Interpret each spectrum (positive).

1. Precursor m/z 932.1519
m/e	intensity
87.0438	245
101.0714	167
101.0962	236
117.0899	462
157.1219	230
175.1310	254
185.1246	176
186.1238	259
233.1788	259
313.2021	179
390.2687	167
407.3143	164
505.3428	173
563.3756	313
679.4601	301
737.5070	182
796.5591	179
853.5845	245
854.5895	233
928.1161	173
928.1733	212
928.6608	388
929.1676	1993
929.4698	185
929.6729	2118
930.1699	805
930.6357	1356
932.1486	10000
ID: Small ions: 157.1219 C9H17O2+, 87.0438 C4H7O2+. No formula scored well. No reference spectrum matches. Observed at 569 s.

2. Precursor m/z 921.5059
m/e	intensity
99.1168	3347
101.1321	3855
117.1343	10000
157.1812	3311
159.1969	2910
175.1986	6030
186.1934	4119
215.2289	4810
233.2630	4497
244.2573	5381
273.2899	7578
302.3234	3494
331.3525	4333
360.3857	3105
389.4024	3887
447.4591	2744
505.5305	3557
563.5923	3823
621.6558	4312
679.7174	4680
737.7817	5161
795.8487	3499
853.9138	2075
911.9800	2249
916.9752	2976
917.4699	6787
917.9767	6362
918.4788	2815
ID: Small ions: 101.1321 C7H17+, 99.1168 C7H15+. No formula scored well. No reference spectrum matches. Observed at 573 s.

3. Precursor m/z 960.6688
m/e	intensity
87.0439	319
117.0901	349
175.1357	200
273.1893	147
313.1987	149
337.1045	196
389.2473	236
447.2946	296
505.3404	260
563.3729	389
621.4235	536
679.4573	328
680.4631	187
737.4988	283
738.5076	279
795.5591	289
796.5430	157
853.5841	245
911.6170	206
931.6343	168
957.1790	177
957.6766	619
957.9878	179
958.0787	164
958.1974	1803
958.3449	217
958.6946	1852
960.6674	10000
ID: Small ions: 117.0901 C6H13O2+, 87.0439 C4H7O2+. No formula scored well. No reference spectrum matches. Observed at 583 s.

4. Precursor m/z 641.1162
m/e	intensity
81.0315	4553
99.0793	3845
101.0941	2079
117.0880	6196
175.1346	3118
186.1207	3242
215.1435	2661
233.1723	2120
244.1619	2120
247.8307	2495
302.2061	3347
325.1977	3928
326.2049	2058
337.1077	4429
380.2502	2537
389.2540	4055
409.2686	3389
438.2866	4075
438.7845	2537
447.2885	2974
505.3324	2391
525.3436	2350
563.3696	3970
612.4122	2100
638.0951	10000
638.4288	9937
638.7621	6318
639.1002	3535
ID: Best ion formula, uncertain: C30H25O16+. This scan alone may not settle the call. Some main peaks are unassigned, so the spectrum may be mixed. Observed at 584 s.

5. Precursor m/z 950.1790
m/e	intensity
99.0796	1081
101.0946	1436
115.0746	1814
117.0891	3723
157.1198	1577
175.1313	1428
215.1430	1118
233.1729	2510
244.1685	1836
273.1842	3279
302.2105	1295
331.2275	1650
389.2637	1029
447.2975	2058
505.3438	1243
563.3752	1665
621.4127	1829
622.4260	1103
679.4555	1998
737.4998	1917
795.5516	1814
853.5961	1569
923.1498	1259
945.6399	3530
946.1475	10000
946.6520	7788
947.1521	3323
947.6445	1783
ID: Small ions: 115.0746 C6H11O2+, 99.0796 C6H11O+. No formula scored well. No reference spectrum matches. Observed at 585 s.

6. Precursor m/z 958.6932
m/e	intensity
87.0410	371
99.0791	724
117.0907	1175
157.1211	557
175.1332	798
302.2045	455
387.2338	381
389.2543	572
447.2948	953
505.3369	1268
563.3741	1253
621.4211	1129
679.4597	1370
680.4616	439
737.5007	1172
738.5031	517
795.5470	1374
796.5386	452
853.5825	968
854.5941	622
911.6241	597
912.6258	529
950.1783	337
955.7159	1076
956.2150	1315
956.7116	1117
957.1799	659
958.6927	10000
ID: Small ions: 157.1211 C9H17O2+, 117.0907 C6H13O2+. No formula scored well. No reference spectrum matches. Observed at 585 s.

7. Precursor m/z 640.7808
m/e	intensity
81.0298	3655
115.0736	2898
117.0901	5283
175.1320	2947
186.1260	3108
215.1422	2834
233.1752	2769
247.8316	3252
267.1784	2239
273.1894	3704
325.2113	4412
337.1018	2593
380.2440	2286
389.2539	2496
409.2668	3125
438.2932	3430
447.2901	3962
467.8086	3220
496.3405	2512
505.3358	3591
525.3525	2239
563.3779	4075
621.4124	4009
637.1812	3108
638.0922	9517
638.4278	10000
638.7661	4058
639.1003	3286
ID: Small ions: 117.0901 C6H13O2+. No formula scored well. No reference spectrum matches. Observed at 585 s.

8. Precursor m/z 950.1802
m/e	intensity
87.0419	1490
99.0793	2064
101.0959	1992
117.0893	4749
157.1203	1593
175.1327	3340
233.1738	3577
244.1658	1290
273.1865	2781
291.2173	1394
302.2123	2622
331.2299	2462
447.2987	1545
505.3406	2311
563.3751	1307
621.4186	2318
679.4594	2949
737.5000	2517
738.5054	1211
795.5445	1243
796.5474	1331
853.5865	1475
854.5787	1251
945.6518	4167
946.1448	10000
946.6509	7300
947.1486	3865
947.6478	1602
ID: Small ions: 101.0959 C6H13O+. No formula scored well. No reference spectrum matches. Observed at 585 s.

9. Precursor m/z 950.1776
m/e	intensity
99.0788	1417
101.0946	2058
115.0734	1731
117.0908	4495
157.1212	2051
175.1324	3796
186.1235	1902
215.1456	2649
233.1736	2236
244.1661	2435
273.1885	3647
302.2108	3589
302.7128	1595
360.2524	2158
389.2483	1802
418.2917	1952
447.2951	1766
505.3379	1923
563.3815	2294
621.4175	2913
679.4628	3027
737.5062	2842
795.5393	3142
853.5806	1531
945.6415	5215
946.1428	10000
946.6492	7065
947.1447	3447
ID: Small ions: 157.1212 C9H17O2+, 117.0908 C6H13O2+. No formula scored well. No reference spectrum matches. Observed at 586 s.

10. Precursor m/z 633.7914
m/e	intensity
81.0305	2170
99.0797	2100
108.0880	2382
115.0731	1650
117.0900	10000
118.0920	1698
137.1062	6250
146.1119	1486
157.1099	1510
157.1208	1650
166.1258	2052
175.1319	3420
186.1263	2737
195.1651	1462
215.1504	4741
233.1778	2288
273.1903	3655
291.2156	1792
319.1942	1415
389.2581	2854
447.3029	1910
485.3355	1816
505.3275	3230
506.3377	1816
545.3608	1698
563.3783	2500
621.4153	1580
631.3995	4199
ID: Small ions: 137.1062 C8H13N2+, 99.0797 C6H11O+. No formula scored well. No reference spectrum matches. Observed at 587 s.

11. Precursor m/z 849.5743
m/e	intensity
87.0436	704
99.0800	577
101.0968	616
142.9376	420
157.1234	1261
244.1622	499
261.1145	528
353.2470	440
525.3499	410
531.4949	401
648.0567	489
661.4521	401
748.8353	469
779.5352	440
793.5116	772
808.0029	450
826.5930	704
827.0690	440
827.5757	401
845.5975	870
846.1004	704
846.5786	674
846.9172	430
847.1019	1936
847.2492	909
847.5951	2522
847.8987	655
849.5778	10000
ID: Small ions: 99.0800 C6H11O+, 87.0436 C4H7O2+. No formula scored well. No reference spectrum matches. Observed at 587 s.

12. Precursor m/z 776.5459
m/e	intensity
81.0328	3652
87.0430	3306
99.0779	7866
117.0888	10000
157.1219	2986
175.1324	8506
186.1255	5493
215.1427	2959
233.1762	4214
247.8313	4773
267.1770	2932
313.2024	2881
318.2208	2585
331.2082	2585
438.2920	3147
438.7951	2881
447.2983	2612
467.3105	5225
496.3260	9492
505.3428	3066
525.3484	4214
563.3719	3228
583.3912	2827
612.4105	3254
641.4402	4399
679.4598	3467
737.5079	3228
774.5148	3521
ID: Small ions: 157.1219 C9H17O2+, 87.0430 C4H7O2+, 81.0328 C5H5O+. No formula scored well. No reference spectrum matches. Observed at 588 s.

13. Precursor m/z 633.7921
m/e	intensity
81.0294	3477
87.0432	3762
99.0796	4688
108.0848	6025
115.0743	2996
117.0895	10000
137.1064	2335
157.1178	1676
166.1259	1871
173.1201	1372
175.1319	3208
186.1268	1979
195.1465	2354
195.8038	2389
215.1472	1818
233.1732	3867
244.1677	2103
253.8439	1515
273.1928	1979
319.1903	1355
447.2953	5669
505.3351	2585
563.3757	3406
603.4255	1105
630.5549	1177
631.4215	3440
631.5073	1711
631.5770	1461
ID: Small ions: 137.1064 C8H13N2+, 99.0796 C6H11O+, 87.0432 C4H7O2+. No formula scored well. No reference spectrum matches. Observed at 589 s.

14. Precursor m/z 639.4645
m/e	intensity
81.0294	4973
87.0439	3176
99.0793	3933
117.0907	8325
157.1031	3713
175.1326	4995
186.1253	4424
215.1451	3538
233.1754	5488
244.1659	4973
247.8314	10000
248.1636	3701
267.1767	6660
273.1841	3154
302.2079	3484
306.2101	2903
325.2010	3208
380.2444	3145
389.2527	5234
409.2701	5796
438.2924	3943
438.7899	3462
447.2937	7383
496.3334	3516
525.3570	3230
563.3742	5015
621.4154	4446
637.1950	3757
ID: Small ions: 117.0907 C6H13O2+, 87.0439 C4H7O2+. No formula scored well. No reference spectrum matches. Observed at 590 s.

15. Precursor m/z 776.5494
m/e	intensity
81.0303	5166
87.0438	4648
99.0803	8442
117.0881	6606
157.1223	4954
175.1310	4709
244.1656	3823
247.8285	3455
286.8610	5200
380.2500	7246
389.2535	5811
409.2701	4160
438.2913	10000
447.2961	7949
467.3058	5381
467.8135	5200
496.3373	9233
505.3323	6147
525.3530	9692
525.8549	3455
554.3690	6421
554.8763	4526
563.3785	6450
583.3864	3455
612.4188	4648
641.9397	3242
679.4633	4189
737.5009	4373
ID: Small ions: 99.0803 C6H11O+, 87.0438 C4H7O2+. No formula scored well. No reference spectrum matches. Observed at 590 s.

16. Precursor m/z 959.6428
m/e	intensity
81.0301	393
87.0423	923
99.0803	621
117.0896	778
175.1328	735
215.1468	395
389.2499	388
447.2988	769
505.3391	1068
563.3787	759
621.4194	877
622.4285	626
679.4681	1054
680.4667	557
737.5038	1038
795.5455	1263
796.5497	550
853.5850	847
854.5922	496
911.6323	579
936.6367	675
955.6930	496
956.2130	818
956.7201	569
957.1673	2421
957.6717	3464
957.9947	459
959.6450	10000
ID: Neutral losses: CH4S to 911.6323. Small ions: 99.0803 C6H11O+. No formula scored well. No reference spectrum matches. Observed at 592 s.

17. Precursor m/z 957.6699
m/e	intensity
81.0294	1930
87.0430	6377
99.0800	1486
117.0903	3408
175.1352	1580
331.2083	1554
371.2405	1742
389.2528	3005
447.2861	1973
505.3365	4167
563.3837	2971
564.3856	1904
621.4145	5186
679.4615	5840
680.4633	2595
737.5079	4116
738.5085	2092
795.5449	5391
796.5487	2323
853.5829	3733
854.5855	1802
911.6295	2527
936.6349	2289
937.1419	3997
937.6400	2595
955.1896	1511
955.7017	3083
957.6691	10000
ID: Small ions: 117.0903 C6H13O2+, 99.0800 C6H11O+, 87.0430 C4H7O2+. No formula scored well. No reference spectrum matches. Observed at 592 s.

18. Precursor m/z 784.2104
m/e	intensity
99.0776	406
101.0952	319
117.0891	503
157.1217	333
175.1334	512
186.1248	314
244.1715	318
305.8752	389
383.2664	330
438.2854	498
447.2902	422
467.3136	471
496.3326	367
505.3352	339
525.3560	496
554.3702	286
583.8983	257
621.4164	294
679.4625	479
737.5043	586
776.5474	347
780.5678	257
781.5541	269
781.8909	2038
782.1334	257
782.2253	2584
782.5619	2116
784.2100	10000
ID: Small ions: 157.1217 C9H17O2+, 101.0952 C6H13O+. No formula scored well. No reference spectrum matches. Observed at 593 s.

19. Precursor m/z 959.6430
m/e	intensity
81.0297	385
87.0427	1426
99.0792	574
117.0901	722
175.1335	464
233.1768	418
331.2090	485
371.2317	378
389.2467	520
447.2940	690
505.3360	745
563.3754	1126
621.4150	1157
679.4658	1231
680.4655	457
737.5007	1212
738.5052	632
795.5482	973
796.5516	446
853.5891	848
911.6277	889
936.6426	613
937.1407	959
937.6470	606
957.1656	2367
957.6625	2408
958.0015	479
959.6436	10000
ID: Small ions: 117.0901 C6H13O2+, 87.0427 C4H7O2+. No formula scored well. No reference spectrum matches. Observed at 593 s.

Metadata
Source: Homo sapiens
Instrument: maXis
This injection: material: feces
Study: Danone fermentation study
